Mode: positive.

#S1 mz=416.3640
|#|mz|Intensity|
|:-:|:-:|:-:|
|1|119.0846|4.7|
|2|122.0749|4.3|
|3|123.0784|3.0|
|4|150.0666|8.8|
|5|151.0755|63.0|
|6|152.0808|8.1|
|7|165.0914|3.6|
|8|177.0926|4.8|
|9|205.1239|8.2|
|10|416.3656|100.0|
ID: Low-mass fragments fit 165.0914 C10H13O2+, 119.0846 C9H11+. Formula: undetermined. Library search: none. RT = 9.4 min

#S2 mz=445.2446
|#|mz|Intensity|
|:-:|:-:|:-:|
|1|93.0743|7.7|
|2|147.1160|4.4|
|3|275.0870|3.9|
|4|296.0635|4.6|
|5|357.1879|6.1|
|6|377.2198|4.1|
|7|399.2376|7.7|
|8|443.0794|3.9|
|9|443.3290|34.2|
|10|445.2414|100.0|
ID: Mass differences fit CH2O2 to 399.2376. Low-mass fragments fit 147.1160 C11H15+. Formula: undetermined. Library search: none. RT = 9.7 min

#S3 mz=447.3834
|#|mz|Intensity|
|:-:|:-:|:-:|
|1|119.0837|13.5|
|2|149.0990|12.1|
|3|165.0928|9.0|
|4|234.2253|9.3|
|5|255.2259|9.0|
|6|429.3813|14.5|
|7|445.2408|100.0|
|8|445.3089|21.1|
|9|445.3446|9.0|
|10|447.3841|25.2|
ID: Ion formula probably C29H51O3+. Some main peaks are unassigned, so the spectrum may be mixed. RT = 9.5 min

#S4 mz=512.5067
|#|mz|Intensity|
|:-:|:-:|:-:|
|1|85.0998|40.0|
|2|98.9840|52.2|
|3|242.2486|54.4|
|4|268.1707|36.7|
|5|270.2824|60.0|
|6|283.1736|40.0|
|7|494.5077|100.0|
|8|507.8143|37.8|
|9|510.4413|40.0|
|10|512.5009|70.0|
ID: Ion formula probably C32H66NO3+. This scan alone may not settle the call. Some main peaks are unassigned, so the spectrum may be mixed. RT = 9.4 min

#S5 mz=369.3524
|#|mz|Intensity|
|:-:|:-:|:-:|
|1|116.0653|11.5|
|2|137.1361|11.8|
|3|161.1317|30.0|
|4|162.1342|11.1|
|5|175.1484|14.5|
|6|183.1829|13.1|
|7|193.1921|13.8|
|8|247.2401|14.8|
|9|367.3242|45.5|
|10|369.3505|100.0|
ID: Ion formula C27H45+; adduct and structure open. This scan alone may not settle the call. RT = 9.6 min

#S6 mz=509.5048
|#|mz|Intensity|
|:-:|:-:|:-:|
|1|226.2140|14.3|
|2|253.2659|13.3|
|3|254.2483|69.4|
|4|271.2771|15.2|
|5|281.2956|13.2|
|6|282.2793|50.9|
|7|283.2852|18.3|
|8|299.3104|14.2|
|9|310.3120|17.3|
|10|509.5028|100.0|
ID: Ion formula probably C32H65N2O2+. This scan alone may not settle the call. RT = 9.7 min.
Chance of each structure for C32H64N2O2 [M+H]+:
- N-[2-(tetradecanoylamino)ethyl]hexadecanamide, CCCCCCCCCCCCCCCC(=O)NCCNC(=O)CCCCCCCCCCCCC: 11%
- N-[4-(tetradecanoylamino)butyl]tetradecanamide, CCCCCCCCCCCCCC(=O)NCCCCNC(=O)CCCCCCCCCCCCC: 3%
- not listed: 86%
Annotated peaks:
- 254.2483: C16H32NO+
- 281.2956: C18H37N2+
- 282.2793: C18H36NO+
- 509.5028: C32H65N2O2+ (precursor)

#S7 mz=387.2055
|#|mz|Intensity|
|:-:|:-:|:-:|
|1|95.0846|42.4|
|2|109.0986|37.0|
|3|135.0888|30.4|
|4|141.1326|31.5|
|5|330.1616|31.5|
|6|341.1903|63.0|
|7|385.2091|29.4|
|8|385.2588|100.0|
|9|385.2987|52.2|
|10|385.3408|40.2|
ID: Low-mass fragments fit 95.0846 C7H11+. Formula: undetermined. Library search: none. RT = 9.6 min

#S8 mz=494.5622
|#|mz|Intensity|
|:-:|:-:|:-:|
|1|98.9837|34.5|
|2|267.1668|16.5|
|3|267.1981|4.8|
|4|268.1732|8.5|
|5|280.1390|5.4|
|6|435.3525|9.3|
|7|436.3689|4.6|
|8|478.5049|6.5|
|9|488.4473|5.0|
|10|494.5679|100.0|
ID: Ion formula probably C34H72N+. This scan alone may not settle the call. RT = 9.4 min

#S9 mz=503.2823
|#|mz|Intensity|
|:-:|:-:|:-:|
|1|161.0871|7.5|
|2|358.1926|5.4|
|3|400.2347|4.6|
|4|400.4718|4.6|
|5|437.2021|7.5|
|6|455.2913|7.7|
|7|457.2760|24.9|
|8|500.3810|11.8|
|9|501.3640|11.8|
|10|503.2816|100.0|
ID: Mass differences fit CH2O2 to 457.2760. Formula: undetermined. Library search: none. RT = 10.0 min

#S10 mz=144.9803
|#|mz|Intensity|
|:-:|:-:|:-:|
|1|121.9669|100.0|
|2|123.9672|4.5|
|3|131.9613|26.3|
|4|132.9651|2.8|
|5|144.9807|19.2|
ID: Likely inorganic or metal-containing ion. RT = 10.0 min

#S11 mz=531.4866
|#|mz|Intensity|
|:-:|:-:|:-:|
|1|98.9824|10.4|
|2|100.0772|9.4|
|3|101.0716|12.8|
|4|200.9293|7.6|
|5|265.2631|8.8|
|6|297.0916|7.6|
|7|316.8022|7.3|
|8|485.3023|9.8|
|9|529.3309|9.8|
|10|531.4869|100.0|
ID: Ion formula C32H64N2NaO2+; adduct and structure open. This ion alone may not settle the call. RT = 9.7 min

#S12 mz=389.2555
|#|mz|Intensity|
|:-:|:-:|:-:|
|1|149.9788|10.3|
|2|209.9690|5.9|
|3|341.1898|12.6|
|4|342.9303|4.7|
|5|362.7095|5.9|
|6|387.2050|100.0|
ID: Ion formula probably C24H34N2NaO+. Some main peaks are unassigned, so the spectrum may be mixed. RT = 10.1 min

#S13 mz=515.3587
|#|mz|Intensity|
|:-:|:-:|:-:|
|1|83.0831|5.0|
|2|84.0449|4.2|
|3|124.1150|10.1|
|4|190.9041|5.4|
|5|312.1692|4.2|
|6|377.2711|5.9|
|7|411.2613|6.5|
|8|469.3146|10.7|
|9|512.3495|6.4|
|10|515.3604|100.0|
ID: Mass differences fit C2H6O to 469.3146. Low-mass fragments fit 84.0449 C4H6NO+. Possible markers: 84.0449 (glutamate or glutamine fragment). Formula: undetermined. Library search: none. RT = 10.1 min

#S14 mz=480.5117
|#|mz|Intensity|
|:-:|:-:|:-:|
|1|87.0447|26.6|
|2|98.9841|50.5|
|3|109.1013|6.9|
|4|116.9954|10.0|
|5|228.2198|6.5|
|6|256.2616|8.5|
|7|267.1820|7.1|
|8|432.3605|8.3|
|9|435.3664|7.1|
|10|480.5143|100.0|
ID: Ion formula probably C32H66NO+. This scan alone may not settle the call. RT = 9.4 min

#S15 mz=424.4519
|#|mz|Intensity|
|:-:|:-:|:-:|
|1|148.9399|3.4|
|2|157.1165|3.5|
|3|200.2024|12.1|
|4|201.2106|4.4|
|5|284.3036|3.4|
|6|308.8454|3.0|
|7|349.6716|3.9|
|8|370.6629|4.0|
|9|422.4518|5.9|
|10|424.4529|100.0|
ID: Ion formula probably C28H58NO+. This scan alone may not settle the call. RT = 10.0 min

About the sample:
Organism or sample type: Homo sapiens
Mass spectrometer: maXis impact HD
Study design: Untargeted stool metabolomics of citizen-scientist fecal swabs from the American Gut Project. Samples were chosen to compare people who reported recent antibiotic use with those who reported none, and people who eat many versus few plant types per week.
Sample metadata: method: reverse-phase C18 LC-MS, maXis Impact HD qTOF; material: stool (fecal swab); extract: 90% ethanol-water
Project: American Gut Phase 1 - Metabolomics
Tags: human, stool, fecal, metabolome
